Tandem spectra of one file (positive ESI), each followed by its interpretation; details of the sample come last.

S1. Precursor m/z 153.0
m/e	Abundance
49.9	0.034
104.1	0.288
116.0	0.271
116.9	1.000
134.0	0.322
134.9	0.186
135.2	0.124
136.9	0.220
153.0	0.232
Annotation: Reads as inorganic or metal-containing ion. tR 65 s.

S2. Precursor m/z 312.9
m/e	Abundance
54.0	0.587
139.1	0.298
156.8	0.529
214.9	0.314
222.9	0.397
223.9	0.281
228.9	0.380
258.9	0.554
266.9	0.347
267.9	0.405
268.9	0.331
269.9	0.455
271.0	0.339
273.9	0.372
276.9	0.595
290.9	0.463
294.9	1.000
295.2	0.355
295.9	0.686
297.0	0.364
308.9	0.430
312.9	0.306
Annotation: Reads as inorganic or metal-containing ion. tR 68 s.

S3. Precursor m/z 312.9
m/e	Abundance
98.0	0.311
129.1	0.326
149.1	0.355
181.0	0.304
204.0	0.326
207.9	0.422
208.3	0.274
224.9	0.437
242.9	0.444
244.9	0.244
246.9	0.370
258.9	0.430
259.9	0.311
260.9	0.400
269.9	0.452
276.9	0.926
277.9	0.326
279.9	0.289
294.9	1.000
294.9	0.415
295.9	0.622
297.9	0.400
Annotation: Reads as inorganic or metal-containing ion. tR 79 s.

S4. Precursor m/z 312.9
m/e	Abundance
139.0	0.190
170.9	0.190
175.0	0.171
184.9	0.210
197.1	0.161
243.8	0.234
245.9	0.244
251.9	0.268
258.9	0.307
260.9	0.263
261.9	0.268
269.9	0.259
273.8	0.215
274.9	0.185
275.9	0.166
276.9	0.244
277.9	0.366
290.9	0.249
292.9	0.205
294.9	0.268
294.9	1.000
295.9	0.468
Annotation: Reads as inorganic or metal-containing ion. tR 82 s.

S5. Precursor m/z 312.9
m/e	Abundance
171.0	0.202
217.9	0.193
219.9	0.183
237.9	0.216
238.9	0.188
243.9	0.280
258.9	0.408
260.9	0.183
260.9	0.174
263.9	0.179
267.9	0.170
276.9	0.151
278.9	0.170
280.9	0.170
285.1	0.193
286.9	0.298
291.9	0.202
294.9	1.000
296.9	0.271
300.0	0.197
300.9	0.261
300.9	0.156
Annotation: Reads as inorganic or metal-containing ion. tR 84 s.

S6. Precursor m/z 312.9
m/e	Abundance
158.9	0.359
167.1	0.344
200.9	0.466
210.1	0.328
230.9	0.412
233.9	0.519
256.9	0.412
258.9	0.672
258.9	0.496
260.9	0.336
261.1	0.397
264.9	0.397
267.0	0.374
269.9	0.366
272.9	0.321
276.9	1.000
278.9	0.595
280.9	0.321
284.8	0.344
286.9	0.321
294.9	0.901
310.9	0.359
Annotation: Reads as inorganic or metal-containing ion. tR 86 s.

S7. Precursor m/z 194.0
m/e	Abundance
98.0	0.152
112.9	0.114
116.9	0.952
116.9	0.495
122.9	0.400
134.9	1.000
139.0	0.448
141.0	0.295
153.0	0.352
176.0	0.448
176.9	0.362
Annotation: Reads as inorganic or metal-containing ion. tR 94 s.

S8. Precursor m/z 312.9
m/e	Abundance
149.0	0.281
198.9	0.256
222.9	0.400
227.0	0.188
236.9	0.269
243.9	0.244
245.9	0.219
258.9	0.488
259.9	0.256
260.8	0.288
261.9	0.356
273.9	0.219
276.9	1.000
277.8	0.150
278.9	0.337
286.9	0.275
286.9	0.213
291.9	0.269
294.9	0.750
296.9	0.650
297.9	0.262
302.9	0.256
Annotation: Reads as inorganic or metal-containing ion. tR 105 s.

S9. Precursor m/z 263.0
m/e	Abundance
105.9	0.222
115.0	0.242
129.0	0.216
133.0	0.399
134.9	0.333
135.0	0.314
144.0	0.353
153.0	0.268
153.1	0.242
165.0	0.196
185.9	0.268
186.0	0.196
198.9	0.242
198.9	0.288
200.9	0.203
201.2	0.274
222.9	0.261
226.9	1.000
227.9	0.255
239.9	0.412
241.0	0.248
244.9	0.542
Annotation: Reads as inorganic or metal-containing ion. tR 105 s.

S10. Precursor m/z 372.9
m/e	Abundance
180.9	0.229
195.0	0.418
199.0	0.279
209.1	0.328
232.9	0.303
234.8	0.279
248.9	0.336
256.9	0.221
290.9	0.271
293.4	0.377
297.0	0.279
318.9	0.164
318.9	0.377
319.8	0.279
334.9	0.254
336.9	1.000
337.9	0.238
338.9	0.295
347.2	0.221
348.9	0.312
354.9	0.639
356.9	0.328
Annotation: Reads as inorganic or metal-containing ion. tR 108 s.

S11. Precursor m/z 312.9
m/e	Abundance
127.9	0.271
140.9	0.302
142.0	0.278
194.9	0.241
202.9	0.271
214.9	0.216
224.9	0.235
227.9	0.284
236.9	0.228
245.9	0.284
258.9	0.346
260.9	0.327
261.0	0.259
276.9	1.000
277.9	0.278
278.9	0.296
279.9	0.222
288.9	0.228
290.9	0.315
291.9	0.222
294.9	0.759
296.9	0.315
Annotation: Reads as inorganic or metal-containing ion. tR 110 s.

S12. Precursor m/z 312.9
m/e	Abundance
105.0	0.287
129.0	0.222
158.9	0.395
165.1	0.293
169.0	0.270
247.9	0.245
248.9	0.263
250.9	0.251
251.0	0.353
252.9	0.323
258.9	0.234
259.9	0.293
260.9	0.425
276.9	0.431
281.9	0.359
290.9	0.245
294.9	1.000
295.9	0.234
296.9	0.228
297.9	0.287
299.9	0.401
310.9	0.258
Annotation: Reads as inorganic or metal-containing ion. tR 122 s.

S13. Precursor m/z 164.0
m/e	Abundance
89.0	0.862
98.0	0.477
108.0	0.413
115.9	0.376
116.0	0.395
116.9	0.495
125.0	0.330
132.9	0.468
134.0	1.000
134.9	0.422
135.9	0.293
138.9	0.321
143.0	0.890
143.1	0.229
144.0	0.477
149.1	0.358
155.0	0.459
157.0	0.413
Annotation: Reads as inorganic or metal-containing ion. tR 123 s.

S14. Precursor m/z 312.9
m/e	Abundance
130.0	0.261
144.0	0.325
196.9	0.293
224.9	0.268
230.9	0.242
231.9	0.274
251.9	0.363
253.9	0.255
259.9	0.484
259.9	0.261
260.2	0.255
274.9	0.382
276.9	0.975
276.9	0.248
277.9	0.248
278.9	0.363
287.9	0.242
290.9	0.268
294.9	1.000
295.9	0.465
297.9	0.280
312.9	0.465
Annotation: Reads as inorganic or metal-containing ion. tR 130 s.

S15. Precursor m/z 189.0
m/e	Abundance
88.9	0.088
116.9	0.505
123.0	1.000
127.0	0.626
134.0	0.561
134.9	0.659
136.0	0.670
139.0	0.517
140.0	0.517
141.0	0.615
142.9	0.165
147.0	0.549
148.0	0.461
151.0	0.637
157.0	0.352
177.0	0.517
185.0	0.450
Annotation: Reads as inorganic or metal-containing ion. tR 132 s.

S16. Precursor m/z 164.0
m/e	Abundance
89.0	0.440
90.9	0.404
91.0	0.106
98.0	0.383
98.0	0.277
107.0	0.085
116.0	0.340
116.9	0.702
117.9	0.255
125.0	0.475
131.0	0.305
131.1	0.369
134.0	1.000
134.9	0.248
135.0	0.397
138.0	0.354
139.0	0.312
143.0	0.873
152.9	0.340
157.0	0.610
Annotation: Reads as inorganic or metal-containing ion. tR 136 s.

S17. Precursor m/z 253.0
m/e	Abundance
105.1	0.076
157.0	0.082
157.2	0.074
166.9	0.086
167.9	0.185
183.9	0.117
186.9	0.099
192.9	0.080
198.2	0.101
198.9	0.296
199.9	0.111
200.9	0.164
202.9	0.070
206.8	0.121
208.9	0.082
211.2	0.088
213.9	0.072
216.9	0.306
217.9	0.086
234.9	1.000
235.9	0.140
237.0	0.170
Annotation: Reads as inorganic or metal-containing ion. tR 136 s.

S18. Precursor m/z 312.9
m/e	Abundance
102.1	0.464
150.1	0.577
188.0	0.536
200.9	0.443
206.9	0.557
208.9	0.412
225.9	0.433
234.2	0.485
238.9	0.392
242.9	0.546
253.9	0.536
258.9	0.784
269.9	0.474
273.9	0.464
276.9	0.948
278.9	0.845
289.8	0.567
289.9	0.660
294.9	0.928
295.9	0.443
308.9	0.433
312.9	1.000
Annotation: Reads as inorganic or metal-containing ion. tR 158 s.

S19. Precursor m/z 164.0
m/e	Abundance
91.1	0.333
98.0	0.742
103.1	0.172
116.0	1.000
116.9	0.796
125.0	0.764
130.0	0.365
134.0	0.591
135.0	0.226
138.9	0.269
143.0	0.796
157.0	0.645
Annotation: Reads as inorganic or metal-containing ion. tR 161 s.

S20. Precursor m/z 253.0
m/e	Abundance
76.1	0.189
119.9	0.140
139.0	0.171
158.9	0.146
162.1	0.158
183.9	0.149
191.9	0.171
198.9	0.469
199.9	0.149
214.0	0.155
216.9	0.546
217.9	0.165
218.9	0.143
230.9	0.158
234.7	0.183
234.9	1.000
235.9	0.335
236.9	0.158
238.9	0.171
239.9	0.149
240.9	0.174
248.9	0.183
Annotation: Reads as inorganic or metal-containing ion. tR 169 s.

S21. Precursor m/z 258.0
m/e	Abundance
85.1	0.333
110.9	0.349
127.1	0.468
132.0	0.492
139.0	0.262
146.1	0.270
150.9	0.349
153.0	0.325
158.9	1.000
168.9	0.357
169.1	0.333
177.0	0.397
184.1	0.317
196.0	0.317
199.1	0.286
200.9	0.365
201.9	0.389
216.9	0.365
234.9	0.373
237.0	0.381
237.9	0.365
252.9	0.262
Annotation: Reads as inorganic or metal-containing ion. tR 169 s.

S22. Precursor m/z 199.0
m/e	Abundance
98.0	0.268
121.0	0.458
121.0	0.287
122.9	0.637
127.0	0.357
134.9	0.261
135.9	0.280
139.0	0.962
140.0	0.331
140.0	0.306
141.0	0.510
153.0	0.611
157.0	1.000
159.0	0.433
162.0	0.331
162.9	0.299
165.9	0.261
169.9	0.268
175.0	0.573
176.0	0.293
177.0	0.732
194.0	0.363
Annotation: Reads as inorganic or metal-containing ion. tR 173 s.

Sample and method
Study organism: Bryozoan and Tunicates
MS platform: maXis
Study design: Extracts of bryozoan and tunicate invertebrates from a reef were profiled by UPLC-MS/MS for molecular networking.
Preparation in this study: Invertebrate extracts analysed by UPLC-MS/MS on a maXis instrument.
Sample metadata: material: invertebrate extract (bryozoan or tunicate); method: UPLC-MS/MS, maXis
Dataset: Moorea Reef Invertebrate Interactions UPLC MS/MS
MassIVE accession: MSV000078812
